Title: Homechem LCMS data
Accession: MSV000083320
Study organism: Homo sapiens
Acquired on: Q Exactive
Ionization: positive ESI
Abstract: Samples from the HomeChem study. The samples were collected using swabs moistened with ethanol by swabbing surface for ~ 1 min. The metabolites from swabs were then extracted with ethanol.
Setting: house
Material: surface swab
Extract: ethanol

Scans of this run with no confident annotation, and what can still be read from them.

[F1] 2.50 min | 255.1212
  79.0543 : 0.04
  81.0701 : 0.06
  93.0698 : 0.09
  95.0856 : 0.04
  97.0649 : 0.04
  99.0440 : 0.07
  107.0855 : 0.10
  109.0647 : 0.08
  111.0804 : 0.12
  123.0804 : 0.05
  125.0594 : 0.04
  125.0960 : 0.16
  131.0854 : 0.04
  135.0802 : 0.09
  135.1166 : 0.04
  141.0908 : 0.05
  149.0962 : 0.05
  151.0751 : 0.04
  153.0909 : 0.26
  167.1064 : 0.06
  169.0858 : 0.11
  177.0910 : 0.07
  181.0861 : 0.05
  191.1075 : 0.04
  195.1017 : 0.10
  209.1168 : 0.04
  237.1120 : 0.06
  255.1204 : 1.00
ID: Losses from the precursor: CH2O2 to 209.1168. Tentative formulas, best first: C13H19O5+ (100% of fragment height). The first would be C13H18O5 as [M+H]+. Assuming C13H19O5+: fragment formulas: 237.1120 C13H17O4+, 209.1168 C12H17O3+, 195.1017 C11H15O3+, 191.1075 C12H15O2+, 181.0861 C10H13O3+, 177.0910 C11H13O2+, 169.0858 C9H13O3+, 167.1064 C10H15O2+, 153.0909 C9H13O2+, 151.0751 C9H11O2+, 149.0962 C10H13O+, 141.0908 C8H13O2+, 135.1166 C10H15+, 131.0854 C10H11+, 125.0594 C7H9O2+, 111.0804 C7H11O+, 109.0647 C7H9O+, 107.0855 C8H11+, 99.0440 C5H7O2+, 97.0649 C6H9O+, 95.0856 C7H11+, 93.0698 C7H9+, 81.0701 C6H9+, 79.0543 C6H7+. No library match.

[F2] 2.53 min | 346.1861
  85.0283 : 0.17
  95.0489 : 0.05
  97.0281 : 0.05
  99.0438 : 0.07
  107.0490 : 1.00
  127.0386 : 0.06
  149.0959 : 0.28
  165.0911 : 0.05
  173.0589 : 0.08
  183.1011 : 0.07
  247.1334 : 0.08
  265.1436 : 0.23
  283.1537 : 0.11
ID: Tentatively Rhododendrin, CC(CCc1ccc(O)cc1)OC1OC(CO)C(O)C(O)C1O or a related isomer (C16H24O7, [M+NH4]+). Estimated probability 0.55.
Annotated peaks: m/z 85.0283 C4H5O2+ | m/z 95.0489 C6H7O+ | m/z 97.0281 C5H5O2+ | m/z 99.0438 C5H7O2+ | m/z 107.0490 C7H7O+ | m/z 127.0386 C6H7O3+ | m/z 149.0959 C10H13O+ | m/z 165.0911 C10H13O2+ | m/z 173.0589 C11H9O2+ | m/z 183.1011 C10H15O3+ | m/z 247.1334 C15H19O3+ loss of CH9NO4 | m/z 265.1436 C15H21O4+ loss of CH7NO3 | m/z 283.1537 C15H23O5+ loss of CH5NO2
Possible structures for C16H24O7 [M+NH4]+ (probability): Rhododendrin, CC(CCc1ccc(O)cc1)OC1OC(CO)C(O)C(O)C1O (0.55) | CC(O)CCc1ccc(OC2OC(CO)C(O)C(O)C2O)cc1 (0.12) | none of these (0.33)

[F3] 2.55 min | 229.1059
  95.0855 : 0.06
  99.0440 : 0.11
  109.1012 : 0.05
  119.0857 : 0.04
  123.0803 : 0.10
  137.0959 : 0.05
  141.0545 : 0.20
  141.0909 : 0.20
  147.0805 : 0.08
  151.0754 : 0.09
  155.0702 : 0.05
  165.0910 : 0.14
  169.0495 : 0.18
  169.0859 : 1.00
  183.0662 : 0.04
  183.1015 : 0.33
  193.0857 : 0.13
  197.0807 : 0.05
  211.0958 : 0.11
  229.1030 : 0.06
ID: Likely formula C11H16O5 ([M+H]+, ion C11H17O5+). Estimated probability 0.88.
Annotated peaks: m/z 95.0855 C7H11+ | m/z 99.0440 C5H7O2+ | m/z 109.1012 C8H13+ | m/z 119.0857 C9H11+ | m/z 137.0959 C9H13O+ loss of C2H4O4 | m/z 141.0545 C7H9O3+ loss of C4H8O2 | m/z 141.0909 C8H13O2+ loss of C3H4O3 | m/z 147.0805 C10H11O+ loss of CH6O4 | m/z 151.0754 C9H11O2+ loss of C2H6O3 | m/z 155.0702 C8H11O3+ loss of C3H6O2 | m/z 165.0910 C10H13O2+ loss of CH2O2 + H2O | m/z 169.0495 C8H9O4+ loss of C3H8O | m/z 169.0859 C9H13O3+ loss of C2H4O2 | m/z 183.1015 C10H15O3+ loss of CH2O2 | m/z 193.0857 C11H13O3+ loss of 2 H2O | m/z 197.0807 C10H13O4+ loss of CH4O | m/z 211.0958 C11H15O4+ loss of H2O

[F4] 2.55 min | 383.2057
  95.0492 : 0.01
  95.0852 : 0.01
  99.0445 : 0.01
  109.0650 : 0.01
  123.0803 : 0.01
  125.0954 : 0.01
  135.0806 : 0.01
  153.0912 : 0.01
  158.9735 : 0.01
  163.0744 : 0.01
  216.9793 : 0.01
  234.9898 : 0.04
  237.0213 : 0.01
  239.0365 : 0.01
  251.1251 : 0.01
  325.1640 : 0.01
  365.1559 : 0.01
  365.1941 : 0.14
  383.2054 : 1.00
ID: Likely formula C18H32O7 ([M+Na]+, ion C18H32NaO7+). A better scan would help confirm this. Estimated probability 0.78.
Annotated peaks: m/z 95.0492 C6H7O+ | m/z 95.0852 C7H11+ | m/z 99.0445 C5H7O2+ | m/z 109.0650 C7H9O+ | m/z 153.0912 C9H13O2+ | m/z 163.0744 C10H11O2+ | m/z 251.1251 C12H20NaO4+ | m/z 365.1941 C18H30NaO6+ loss of H2O | m/z 383.2054 precursor

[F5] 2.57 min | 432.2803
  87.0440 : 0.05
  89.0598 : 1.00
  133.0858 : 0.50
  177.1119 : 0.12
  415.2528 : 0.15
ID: Likely Nonaethylene glycol, OCCOCCOCCOCCOCCOCCOCCOCCOCCO (C18H38O10, [M+NH4]+). Class: Organooxygen compounds. Estimated probability 0.88.
Annotated peaks: m/z 87.0440 C4H7O2+ | m/z 89.0598 C4H9O2+ | m/z 177.1119 C8H17O4+ | m/z 415.2528 C18H39O10+ loss of NH3
Possible structures for C18H38O10 [M+NH4]+ (probability): Nonaethylene glycol, OCCOCCOCCOCCOCCOCCOCCOCCOCCO (0.88) | none of these (0.12)

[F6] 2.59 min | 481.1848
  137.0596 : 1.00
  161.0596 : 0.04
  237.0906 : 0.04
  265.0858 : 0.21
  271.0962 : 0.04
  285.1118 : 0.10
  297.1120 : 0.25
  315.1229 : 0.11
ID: Best ion formula, uncertain: C27H29O8+. Estimated probability 0.86.
Annotated peaks: m/z 137.0596 C8H9O2+ | m/z 161.0596 C10H9O2+ | m/z 237.0906 C16H13O2+ | m/z 265.0858 C17H13O3+ | m/z 271.0962 C16H15O4+ | m/z 285.1118 C17H17O4+ | m/z 297.1120 C18H17O4+ | m/z 315.1229 C18H19O5+

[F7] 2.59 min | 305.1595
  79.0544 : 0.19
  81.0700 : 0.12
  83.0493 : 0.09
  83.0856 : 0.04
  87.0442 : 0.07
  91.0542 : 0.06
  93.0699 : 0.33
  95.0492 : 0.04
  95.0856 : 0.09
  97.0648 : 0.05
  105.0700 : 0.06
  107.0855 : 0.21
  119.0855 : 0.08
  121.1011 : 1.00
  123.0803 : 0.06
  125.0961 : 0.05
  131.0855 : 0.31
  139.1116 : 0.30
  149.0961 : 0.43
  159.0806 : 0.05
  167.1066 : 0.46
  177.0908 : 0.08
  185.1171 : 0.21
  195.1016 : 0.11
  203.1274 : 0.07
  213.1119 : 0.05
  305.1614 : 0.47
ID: Likely formula C14H24O7 ([M+H]+, ion C14H25O7+). Estimated probability 0.81.
Annotated peaks: m/z 79.0544 C6H7+ | m/z 81.0700 C6H9+ | m/z 83.0493 C5H7O+ | m/z 83.0856 C6H11+ | m/z 87.0442 C4H7O2+ | m/z 91.0542 C7H7+ | m/z 93.0699 C7H9+ | m/z 95.0492 C6H7O+ | m/z 95.0856 C7H11+ | m/z 97.0648 C6H9O+ | m/z 105.0700 C8H9+ | m/z 107.0855 C8H11+ | m/z 119.0855 C9H11+ | m/z 131.0855 C10H11+ | m/z 139.1116 C9H15O+ | m/z 149.0961 C10H13O+ | m/z 159.0806 C11H11O+ | m/z 167.1066 C10H15O2+ | m/z 177.0908 C11H13O2+ | m/z 185.1171 C10H17O3+ | m/z 195.1016 C11H15O3+ | m/z 203.1274 C10H19O4+ | m/z 213.1119 C11H17O4+ loss of C3H8O3 | m/z 305.1614 precursor

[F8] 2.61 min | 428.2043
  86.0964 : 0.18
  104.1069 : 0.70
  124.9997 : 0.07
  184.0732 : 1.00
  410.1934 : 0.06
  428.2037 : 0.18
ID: Likely the lipid LPC 9:1;O2 (C17H34NO9P, [M+H]+). Estimated probability 0.78.
Annotated peaks: m/z 86.0964 C5H12N+ | m/z 104.1069 C5H14NO+ | m/z 124.9997 C2H6O4P+ | m/z 184.0732 C5H15NO4P+ | m/z 410.1934 C17H33NO8P+ loss of H2O | m/z 428.2037 precursor

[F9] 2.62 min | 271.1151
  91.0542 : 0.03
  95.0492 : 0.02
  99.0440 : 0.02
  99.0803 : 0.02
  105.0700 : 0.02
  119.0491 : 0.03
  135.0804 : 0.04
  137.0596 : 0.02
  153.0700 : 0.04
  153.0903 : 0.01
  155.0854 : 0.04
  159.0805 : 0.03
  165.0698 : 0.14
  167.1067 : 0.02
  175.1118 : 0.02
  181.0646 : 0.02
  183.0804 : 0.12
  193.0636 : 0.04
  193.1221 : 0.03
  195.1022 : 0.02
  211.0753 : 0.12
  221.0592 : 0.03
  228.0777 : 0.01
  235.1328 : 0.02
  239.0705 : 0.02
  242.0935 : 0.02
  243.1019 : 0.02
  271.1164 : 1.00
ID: Best ion formula, uncertain: C11H20NaO6+. Another ion of the same compound would help confirm this.

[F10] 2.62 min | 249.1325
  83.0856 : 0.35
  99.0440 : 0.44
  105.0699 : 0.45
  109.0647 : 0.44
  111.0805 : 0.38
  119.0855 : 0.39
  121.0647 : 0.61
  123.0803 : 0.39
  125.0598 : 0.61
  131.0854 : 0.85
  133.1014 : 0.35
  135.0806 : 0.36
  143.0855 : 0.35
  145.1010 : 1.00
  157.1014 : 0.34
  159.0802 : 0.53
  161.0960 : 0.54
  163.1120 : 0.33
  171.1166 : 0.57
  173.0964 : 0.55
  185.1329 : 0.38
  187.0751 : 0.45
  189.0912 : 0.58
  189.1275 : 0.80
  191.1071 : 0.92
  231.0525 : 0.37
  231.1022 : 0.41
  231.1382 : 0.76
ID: Best ion formula, uncertain: C11H21O6+. A better scan would help confirm this.

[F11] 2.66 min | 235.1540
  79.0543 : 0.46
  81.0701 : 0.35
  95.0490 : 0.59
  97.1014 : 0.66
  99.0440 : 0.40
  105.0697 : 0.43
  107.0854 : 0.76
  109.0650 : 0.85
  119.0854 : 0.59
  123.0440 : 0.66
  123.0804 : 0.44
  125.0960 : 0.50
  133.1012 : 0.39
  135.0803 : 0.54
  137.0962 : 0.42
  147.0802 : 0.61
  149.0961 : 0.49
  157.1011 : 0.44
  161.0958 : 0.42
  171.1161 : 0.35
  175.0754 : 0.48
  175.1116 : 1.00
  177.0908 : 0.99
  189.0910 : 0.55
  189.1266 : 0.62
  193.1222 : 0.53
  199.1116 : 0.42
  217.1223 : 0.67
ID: Composition C11H23O5+; not identified further. A better scan would help confirm this. Estimated probability 0.91.
Annotated peaks: m/z 79.0543 C6H7+ | m/z 81.0701 C6H9+ | m/z 95.0490 C6H7O+ | m/z 97.1014 C7H13+ | m/z 99.0440 C5H7O2+ | m/z 105.0697 C8H9+ | m/z 107.0854 C8H11+ | m/z 109.0650 C7H9O+ | m/z 119.0854 C9H11+ | m/z 123.0440 C7H7O2+ | m/z 137.0962 C9H13O+ loss of C2H10O4 | m/z 147.0802 C10H11O+ loss of CH12O4 | m/z 149.0961 C10H13O+ loss of CH10O4

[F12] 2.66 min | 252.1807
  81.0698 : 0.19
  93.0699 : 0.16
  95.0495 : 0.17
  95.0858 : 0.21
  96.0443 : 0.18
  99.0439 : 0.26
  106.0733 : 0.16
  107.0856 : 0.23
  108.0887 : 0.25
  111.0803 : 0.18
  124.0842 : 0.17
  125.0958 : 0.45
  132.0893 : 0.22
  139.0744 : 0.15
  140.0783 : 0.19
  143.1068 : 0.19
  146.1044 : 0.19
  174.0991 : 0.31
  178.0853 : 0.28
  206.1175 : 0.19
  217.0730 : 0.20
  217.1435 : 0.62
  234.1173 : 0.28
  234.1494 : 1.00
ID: Best ion formula, uncertain: C11H26NO5+. Another ion of the same compound would help confirm this.

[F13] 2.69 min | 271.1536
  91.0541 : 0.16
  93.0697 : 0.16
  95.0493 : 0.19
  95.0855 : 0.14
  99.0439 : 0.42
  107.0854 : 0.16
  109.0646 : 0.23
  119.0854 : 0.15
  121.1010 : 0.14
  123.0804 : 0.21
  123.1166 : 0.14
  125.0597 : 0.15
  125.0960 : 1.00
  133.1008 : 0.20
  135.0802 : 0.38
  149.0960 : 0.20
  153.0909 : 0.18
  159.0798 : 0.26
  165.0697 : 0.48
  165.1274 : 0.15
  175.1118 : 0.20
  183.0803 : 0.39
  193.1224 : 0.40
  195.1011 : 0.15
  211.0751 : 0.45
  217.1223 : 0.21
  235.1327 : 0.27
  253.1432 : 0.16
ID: Likely formula C14H22O5 ([M+H]+, ion C14H23O5+). Estimated probability 0.81.
Annotated peaks: m/z 91.0541 C7H7+ | m/z 93.0697 C7H9+ | m/z 95.0493 C6H7O+ | m/z 95.0855 C7H11+ | m/z 99.0439 C5H7O2+ | m/z 107.0854 C8H11+ | m/z 109.0646 C7H9O+ | m/z 119.0854 C9H11+ | m/z 123.1166 C9H15+ | m/z 125.0597 C7H9O2+ | m/z 149.0960 C10H13O+ | m/z 153.0909 C9H13O2+ | m/z 159.0798 C11H11O+ | m/z 165.1274 C11H17O+ | m/z 175.1118 C12H15O+ loss of C2H8O4 | m/z 183.0803 C13H11O+ loss of CH12O4 | m/z 193.1224 C12H17O2+ loss of C2H6O3 | m/z 195.1011 C11H15O3+ loss of C3H8O2 | m/z 217.1223 C14H17O2+ loss of 3 H2O | m/z 235.1327 C14H19O3+ loss of 2 H2O | m/z 253.1432 C14H21O4+ loss of H2O

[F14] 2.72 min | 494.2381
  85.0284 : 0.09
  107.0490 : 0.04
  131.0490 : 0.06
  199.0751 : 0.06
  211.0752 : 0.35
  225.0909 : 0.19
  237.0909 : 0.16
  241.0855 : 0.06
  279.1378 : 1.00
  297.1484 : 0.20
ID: Likely formula C25H32O9 ([M+NH4]+, ion C25H36NO9+). Some main peaks are unassigned, so the spectrum may be mixed.

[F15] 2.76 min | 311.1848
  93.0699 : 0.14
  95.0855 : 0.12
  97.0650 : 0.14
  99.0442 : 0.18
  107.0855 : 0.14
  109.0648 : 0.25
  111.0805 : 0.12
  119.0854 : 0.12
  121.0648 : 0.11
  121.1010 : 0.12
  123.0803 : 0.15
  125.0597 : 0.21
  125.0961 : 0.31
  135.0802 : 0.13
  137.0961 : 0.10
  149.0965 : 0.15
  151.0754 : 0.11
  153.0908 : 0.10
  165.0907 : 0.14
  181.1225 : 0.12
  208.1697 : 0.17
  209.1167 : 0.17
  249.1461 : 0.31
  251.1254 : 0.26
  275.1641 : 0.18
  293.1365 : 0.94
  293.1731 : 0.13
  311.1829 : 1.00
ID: Best ion formula, uncertain: C17H27O5+. A better scan would help confirm this. Estimated probability 0.85.
Annotated peaks: m/z 93.0699 C7H9+ | m/z 95.0855 C7H11+ | m/z 97.0650 C6H9O+ | m/z 99.0442 C5H7O2+ | m/z 107.0855 C8H11+ | m/z 109.0648 C7H9O+ | m/z 111.0805 C7H11O+ | m/z 119.0854 C9H11+ | m/z 121.0648 C8H9O+ | m/z 125.0597 C7H9O2+ | m/z 137.0961 C9H13O+ | m/z 149.0965 C10H13O+ | m/z 151.0754 C9H11O2+ | m/z 153.0908 C9H13O2+ | m/z 165.0907 C10H13O2+ | m/z 181.1225 C11H17O2+ | m/z 209.1167 C12H17O3+ | m/z 275.1641 C17H23O3+ loss of 2 H2O | m/z 293.1731 C17H25O4+ loss of H2O | m/z 311.1829 precursor

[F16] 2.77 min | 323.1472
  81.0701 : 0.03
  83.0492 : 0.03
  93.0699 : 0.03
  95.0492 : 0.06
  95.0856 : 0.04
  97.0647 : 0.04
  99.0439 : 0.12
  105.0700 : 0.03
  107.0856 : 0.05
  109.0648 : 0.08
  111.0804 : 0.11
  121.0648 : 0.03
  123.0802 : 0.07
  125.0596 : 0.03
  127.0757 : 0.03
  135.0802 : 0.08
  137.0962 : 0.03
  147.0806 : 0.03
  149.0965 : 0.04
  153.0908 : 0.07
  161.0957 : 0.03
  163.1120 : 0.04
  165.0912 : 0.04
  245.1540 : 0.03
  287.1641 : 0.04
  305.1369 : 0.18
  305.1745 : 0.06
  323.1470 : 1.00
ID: Likely formula C15H24O6 ([M+Na]+, ion C15H24NaO6+). A better scan would help confirm this. Estimated probability 0.91.
Annotated peaks: m/z 81.0701 C6H9+ | m/z 83.0492 C5H7O+ | m/z 93.0699 C7H9+ | m/z 95.0492 C6H7O+ | m/z 95.0856 C7H11+ | m/z 97.0647 C6H9O+ | m/z 99.0439 C5H7O2+ | m/z 105.0700 C8H9+ | m/z 107.0856 C8H11+ | m/z 109.0648 C7H9O+ | m/z 111.0804 C7H11O+ | m/z 121.0648 C8H9O+ | m/z 125.0596 C7H9O2+ | m/z 127.0757 C7H11O2+ | m/z 137.0962 C9H13O+ | m/z 147.0806 C10H11O+ | m/z 149.0965 C10H13O+ | m/z 153.0908 C9H13O2+ | m/z 161.0957 C11H13O+ | m/z 163.1120 C11H15O+ | m/z 165.0912 C10H13O2+ | m/z 305.1369 C15H22NaO5+ loss of H2O | m/z 323.1470 precursor

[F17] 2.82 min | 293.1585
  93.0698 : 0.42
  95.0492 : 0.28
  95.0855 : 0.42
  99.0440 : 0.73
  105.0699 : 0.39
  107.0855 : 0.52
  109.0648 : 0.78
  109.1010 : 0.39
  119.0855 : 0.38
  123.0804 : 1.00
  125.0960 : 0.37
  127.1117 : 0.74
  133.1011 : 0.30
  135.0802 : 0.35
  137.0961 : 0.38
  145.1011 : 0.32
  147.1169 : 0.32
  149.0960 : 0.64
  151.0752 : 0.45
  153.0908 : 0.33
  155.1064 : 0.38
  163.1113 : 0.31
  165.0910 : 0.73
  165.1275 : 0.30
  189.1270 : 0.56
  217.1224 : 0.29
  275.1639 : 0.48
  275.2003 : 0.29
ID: Tentatively the lipid MG 10:1;O3 (C13H24O7, [M+H]+). A better scan would help confirm this. Estimated probability 0.61.
Annotated peaks: m/z 93.0698 C7H9+ | m/z 95.0492 C6H7O+ | m/z 95.0855 C7H11+ | m/z 99.0440 C5H7O2+ | m/z 105.0699 C8H9+ | m/z 107.0855 C8H11+ | m/z 109.0648 C7H9O+ | m/z 109.1010 C8H13+ | m/z 119.0855 C9H11+ | m/z 127.1117 C8H15O+ | m/z 137.0961 C9H13O+ | m/z 145.1011 C11H13+ | m/z 147.1169 C11H15+ | m/z 149.0960 C10H13O+ | m/z 151.0752 C9H11O2+ | m/z 153.0908 C9H13O2+ | m/z 155.1064 C9H15O2+ | m/z 163.1113 C11H15O+ | m/z 165.0910 C10H13O2+ | m/z 165.1275 C11H17O+

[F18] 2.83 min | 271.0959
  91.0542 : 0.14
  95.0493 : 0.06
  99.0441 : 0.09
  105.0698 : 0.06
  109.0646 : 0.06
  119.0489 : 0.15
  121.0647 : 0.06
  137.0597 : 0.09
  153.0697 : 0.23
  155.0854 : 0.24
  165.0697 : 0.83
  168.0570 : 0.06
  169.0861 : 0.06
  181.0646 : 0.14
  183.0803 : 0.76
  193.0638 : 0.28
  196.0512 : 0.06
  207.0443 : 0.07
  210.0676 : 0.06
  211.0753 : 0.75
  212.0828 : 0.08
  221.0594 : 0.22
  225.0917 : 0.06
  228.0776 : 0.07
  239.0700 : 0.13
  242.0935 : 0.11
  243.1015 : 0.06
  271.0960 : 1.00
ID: Tentatively COc1cc(C=Cc2ccc(O)c(C=O)c2)ccc1O or a related isomer (C16H14O4, [M+H]+). Class: Stilbenes. Estimated probability 0.50.
Annotated peaks: m/z 91.0542 C7H7+ | m/z 95.0493 C6H7O+ | m/z 99.0441 C5H7O2+ | m/z 105.0698 C8H9+ | m/z 109.0646 C7H9O+ | m/z 119.0489 C8H7O+ | m/z 121.0647 C8H9O+ | m/z 137.0597 C8H9O2+ | m/z 153.0697 C12H9+ | m/z 155.0854 C12H11+ | m/z 165.0697 C13H9+ | m/z 181.0646 C13H9O+ loss of C3H6O3 | m/z 183.0803 C13H11O+ loss of C3H4O3 | m/z 193.0638 C14H9O+ loss of C2H6O3 | m/z 211.0753 C14H11O2+ loss of C2H4O2 | m/z 221.0594 C15H9O2+ loss of CH6O2 | m/z 225.0917 C15H13O2+ loss of CH2O2 | m/z 239.0700 C15H11O3+ loss of CH4O | m/z 242.0935 C15H14O3+• | m/z 243.1015 C15H15O3+ loss of CO | m/z 271.0960 precursor
Possible structures for C16H14O4 [M+H]+ (probability): COc1cc(C=Cc2ccc(O)c(C=O)c2)ccc1O (0.12) | COc1cc(C=Cc2ccc(O)cc2)cc(C=O)c1O (in silico) (0.05) | none of these (0.83)

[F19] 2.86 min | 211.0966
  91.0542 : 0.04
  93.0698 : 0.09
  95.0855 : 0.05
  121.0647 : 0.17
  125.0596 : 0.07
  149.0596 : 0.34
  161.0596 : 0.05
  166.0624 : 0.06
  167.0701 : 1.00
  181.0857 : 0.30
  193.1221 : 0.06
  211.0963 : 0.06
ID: Composition C11H15O4+; not identified further. A better scan would help confirm this. Estimated probability 0.98.
Annotated peaks: m/z 91.0542 C7H7+ | m/z 93.0698 C7H9+ | m/z 95.0855 C7H11+ | m/z 121.0647 C8H9O+ loss of C3H6O3 | m/z 125.0596 C7H9O2+ loss of C4H6O2 | m/z 149.0596 C9H9O2+ loss of C2H6O2 | m/z 161.0596 C10H9O2+ loss of CH6O2 | m/z 167.0701 C9H11O3+ loss of C2H4O | m/z 181.0857 C10H13O3+ loss of CH2O | m/z 211.0963 precursor
